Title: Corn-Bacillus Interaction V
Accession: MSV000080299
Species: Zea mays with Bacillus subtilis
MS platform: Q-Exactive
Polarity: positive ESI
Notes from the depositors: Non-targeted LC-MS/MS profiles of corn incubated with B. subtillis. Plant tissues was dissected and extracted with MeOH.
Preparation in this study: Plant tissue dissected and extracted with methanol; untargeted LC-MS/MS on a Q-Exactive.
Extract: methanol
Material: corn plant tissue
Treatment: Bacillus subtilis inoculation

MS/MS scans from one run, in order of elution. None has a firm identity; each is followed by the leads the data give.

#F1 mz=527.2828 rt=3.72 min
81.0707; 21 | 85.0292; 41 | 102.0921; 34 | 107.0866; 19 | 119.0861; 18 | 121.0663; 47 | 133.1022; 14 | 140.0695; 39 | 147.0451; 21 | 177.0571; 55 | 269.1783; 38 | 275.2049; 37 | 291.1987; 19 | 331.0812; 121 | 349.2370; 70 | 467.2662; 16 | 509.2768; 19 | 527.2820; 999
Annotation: Ion formula probably C25H44NaO10+. This ion alone may not settle the call.

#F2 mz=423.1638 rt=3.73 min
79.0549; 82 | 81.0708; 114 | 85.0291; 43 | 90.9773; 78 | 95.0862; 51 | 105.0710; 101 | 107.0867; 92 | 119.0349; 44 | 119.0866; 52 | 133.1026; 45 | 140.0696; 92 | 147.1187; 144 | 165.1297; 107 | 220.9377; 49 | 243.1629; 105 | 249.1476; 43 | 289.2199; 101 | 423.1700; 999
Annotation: Small ions: 95.0862 C7H11+, 85.0291 C4H5O2+, 81.0708 C6H9+, 79.0549 C6H7+.

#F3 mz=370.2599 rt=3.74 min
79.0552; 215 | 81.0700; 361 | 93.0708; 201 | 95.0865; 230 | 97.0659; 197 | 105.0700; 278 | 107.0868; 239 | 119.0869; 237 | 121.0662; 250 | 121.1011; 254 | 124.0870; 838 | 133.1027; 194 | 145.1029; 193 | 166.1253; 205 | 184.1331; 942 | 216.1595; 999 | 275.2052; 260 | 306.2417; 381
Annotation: Ion formula probably C20H36NO5+. This scan alone may not settle the call. (p = 0.71).
Assigned peaks: 79.0552 C6H7+; 81.0700 C6H9+; 93.0708 C7H9+; 95.0865 C7H11+; 105.0700 C8H9+; 184.1331 C10H18NO2+ (C10H18O3 lost); 216.1595 C11H22NO3+ (C9H14O2 lost); 306.2417 C19H32NO2+ (CH2O2 + H2O lost)

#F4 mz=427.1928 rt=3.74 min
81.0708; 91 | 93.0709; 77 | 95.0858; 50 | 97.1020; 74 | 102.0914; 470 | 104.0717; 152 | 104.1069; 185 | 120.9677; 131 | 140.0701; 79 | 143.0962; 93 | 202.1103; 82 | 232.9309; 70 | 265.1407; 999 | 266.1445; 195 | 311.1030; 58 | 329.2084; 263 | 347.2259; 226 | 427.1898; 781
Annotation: Precursor loses HPO3 to 347.2259, C6H10O5 to 265.1407. Small ions: 104.1069 C5H14NO+, 97.1020 C7H13+, 95.0858 C7H11+, 81.0708 C6H9+. Commonly read as 104.1069 (choline), though other structures fit.

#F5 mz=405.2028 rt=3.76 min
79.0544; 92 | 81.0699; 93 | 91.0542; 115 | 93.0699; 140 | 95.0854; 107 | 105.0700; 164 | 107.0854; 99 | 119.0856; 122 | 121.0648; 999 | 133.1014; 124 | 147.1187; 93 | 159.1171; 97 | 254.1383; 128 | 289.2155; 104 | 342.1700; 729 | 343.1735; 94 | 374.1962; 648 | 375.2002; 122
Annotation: Ranked ion formulas (unconfirmed): C21H29N2O6+ (score 0.18, explains 88%). Small ions: 159.1171 C12H15+, 119.0856 C9H11+, 107.0854 C8H11+, 105.0700 C8H9+, 95.0854 C7H11+, 93.0699 C7H9+, 91.0542 C7H7+, 81.0699 C6H9+, 79.0544 C6H7+.

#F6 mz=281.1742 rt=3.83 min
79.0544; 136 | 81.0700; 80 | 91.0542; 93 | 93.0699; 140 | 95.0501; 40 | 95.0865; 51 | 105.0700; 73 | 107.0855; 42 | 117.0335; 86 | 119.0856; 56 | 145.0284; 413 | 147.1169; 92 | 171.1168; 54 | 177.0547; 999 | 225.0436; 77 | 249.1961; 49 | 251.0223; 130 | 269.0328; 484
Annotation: The ion is C16H25O4+. This scan alone may not settle the call. Much of the strong signal is not assigned to this ion.

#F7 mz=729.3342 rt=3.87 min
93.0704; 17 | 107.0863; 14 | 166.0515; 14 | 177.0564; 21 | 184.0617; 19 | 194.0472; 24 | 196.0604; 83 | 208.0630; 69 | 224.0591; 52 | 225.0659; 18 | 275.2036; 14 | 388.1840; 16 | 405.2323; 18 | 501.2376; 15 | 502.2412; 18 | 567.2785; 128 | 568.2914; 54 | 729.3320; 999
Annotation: Ion formula probably C33H54NaO16+. This scan alone may not settle the call.

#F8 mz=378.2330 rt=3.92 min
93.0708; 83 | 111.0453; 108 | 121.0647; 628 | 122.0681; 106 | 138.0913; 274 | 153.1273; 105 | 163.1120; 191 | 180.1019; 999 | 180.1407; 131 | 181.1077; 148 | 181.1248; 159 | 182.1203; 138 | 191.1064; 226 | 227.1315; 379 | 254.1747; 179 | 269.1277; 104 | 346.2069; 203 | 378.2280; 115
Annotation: Precursor loses CH4O to 346.2069. Small ions: 163.1120 C11H15O+, 93.0708 C7H9+.

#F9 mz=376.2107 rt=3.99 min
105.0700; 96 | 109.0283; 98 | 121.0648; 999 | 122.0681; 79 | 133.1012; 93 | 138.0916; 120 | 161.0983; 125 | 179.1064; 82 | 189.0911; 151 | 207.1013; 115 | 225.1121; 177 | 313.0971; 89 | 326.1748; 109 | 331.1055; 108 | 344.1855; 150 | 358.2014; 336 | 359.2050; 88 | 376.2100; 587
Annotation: Ion formula probably C19H31NNaO5+. This ion alone may not settle the call. (p = 0.69).
Assigned peaks: 105.0700 C8H9+; 109.0283 C6H5O2+; 121.0648 C8H9O+; 138.0916 C8H12NO+; 179.1064 C11H15O2+ (C8H16NNaO3 lost); 189.0911 C12H13O2+ (C7H18NNaO3 lost); 207.1013 C12H15O3+ (C7H16NNaO2 lost); 225.1121 C12H17O4+ (C7H14NNaO lost); 376.2100 precursor

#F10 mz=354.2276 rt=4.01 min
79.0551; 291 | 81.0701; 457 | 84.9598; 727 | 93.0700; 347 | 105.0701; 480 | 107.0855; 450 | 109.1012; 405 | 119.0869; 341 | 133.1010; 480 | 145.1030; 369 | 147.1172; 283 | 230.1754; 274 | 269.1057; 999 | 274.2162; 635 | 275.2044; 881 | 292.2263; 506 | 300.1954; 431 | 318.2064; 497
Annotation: Ion formula probably C19H32NO5+. (p = 0.76).
Assigned peaks: 79.0551 C6H7+; 81.0701 C6H9+; 93.0700 C7H9+; 105.0701 C8H9+; 107.0855 C8H11+; 109.1012 C8H13+; 147.1172 C11H15+; 230.1754 C12H24NO3+ (C7H8O2 lost); 274.2162 C18H28NO+ (CH4O4 lost); 292.2263 C18H30NO2+ (CH2O3 lost); 300.1954 C19H26NO2+ (3 H2O lost); 318.2064 C19H28NO3+ (2 H2O lost)

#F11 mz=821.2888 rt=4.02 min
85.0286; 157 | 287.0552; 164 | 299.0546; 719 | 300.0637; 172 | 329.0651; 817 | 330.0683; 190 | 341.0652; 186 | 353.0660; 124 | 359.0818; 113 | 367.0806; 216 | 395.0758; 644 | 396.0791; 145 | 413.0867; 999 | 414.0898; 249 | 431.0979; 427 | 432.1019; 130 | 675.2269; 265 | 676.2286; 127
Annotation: Ion formula probably C39H49O19+. (p = 0.63).
Assigned peaks: 85.0286 C4H5O2+; 287.0552 C15H11O6+; 299.0546 C16H11O6+; 300.0637 C16H12O6+•; 329.0651 C17H13O7+; 341.0652 C18H13O7+; 353.0660 C19H13O7+; 359.0818 C11H19O13+; 367.0806 C20H15O7+; 395.0758 C21H15O8+; 413.0867 C21H17O9+; 431.0979 C21H19O10+; 675.2269 C33H39O15+ (C6H10O4 lost)

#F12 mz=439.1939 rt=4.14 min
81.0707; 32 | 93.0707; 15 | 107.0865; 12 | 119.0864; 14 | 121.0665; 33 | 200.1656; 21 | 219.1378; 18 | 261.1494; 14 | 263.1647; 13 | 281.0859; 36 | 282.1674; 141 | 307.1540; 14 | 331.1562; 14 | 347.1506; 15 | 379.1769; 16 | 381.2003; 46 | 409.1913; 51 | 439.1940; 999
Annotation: Small ions: 119.0864 C9H11+, 107.0865 C8H11+, 93.0707 C7H9+, 81.0707 C6H9+.

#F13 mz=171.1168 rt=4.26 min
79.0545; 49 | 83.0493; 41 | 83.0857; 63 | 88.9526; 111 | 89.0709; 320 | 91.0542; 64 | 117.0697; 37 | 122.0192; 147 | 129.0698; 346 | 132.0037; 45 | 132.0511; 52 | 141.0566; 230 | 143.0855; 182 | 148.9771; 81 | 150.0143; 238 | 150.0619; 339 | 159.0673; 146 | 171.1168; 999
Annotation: The ion is C13H15+. This ion alone may not settle the call.

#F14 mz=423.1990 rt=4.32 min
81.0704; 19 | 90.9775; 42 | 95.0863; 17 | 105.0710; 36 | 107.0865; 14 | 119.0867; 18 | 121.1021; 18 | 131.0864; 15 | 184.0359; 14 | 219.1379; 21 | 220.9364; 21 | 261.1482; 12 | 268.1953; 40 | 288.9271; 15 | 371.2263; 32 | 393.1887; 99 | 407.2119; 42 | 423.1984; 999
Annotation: Precursor loses CH2O to 393.1887, C6H10O5 to 261.1482. Small ions: 131.0864 C10H11+, 107.0865 C8H11+, 95.0863 C7H11+, 81.0704 C6H9+.

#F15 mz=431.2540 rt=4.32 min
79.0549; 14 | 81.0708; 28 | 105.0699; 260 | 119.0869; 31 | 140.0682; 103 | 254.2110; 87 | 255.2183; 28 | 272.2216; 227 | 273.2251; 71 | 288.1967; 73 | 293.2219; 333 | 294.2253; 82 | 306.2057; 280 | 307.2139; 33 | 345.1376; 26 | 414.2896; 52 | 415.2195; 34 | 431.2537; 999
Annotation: Small ions: 105.0699 C8H9+, 81.0708 C6H9+.

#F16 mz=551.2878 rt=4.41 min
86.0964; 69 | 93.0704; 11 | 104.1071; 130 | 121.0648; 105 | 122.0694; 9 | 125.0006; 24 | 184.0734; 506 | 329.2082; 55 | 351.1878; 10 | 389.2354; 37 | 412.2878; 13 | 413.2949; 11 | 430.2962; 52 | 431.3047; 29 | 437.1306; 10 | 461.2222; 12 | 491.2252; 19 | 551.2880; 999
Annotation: Ranked ion formulas (unconfirmed): C33H40N2NaO4+ (score 0.48, explains 91%). Small ions: 104.1071 C5H14NO+, 86.0964 C5H12N+. Commonly read as 104.1071 (choline), though other structures fit.

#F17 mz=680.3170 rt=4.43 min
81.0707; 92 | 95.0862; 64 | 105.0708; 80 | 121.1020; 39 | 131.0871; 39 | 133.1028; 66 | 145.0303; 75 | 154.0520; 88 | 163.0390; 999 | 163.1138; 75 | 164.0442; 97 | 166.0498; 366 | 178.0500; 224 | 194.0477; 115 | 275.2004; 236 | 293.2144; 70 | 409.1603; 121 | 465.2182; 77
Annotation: Small ions: 105.0708 C8H9+, 95.0862 C7H11+, 81.0707 C6H9+.

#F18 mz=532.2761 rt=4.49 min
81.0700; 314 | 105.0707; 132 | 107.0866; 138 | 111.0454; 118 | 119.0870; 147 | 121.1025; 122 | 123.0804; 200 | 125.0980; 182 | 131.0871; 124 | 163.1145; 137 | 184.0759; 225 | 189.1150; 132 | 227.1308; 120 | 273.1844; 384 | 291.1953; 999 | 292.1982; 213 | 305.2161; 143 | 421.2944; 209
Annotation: Small ions: 105.0707 C8H9+, 81.0700 C6H9+.

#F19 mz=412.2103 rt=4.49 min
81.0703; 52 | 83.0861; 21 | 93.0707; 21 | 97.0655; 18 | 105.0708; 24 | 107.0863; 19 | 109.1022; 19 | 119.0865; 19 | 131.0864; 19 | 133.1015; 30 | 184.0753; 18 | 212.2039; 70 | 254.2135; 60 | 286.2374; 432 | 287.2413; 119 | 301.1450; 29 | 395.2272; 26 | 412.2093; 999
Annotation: Small ions: 105.0708 C8H9+, 81.0703 C6H9+.

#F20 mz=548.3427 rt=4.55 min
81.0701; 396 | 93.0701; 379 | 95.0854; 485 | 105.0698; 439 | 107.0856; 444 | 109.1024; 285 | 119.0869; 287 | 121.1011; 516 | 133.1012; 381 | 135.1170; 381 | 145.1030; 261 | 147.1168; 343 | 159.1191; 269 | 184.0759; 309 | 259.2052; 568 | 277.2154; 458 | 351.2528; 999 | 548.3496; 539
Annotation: Small ions: 147.1168 C11H15+, 135.1170 C10H15+, 107.0856 C8H11+, 105.0698 C8H9+, 95.0854 C7H11+, 93.0701 C7H9+, 81.0701 C6H9+.

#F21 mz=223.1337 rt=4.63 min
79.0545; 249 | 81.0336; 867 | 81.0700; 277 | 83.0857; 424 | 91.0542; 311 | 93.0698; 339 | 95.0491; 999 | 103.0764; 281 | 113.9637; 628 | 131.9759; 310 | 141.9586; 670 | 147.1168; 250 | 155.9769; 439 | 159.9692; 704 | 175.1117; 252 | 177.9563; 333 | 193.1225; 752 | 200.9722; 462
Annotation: The ion is C13H19O3+. Possibly formed in the source.

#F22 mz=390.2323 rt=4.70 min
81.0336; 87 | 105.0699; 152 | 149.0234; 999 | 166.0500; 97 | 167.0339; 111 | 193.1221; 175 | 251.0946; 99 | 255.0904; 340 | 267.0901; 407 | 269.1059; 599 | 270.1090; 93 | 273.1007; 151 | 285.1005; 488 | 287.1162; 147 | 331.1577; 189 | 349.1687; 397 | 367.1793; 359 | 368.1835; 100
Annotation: Precursor loses C3H9N to 331.1577. Small ions: 105.0699 C8H9+, 81.0336 C5H5O+.

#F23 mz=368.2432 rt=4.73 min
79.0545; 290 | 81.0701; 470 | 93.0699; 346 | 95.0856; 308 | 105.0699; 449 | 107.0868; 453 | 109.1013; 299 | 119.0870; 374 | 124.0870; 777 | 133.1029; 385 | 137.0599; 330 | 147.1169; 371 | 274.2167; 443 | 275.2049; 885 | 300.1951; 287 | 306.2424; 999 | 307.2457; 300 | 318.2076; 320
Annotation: Ion formula probably C20H34NO5+. (p = 0.86).
Assigned peaks: 79.0545 C6H7+; 81.0701 C6H9+; 93.0699 C7H9+; 95.0856 C7H11+; 105.0699 C8H9+; 109.1013 C8H13+; 137.0599 C8H9O2+; 147.1169 C11H15+; 274.2167 C18H28NO+ (C2H6O4 lost); 300.1951 C19H26NO2+ (CH8O3 lost); 306.2424 C19H32NO2+ (CH2O3 lost); 318.2076 C19H28NO3+ (CH6O2 lost)

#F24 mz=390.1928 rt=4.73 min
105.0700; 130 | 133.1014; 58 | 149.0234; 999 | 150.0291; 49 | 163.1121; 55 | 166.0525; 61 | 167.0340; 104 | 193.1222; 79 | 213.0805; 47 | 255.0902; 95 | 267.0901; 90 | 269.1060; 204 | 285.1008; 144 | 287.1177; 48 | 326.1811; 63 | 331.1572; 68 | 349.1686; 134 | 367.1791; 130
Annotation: Small ions: 163.1121 C11H15O+, 105.0700 C8H9+.

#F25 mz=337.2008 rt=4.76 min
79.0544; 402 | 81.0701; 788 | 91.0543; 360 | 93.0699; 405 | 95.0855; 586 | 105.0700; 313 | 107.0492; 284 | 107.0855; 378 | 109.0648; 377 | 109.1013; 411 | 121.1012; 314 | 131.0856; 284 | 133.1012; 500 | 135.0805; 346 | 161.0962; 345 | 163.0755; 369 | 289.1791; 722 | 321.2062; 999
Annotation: The ion is C19H29O5+. (p = 1.00).
Assigned peaks: 79.0544 C6H7+; 81.0701 C6H9+; 91.0543 C7H7+; 93.0699 C7H9+; 95.0855 C7H11+; 105.0700 C8H9+; 107.0492 C7H7O+; 107.0855 C8H11+; 109.0648 C7H9O+; 109.1013 C8H13+; 131.0856 C10H11+; 135.0805 C9H11O+; 161.0962 C11H13O+ (C8H16O4 lost); 163.0755 C10H11O2+ (C9H18O3 lost); 289.1791 C18H25O3+ (CH4O2 lost)
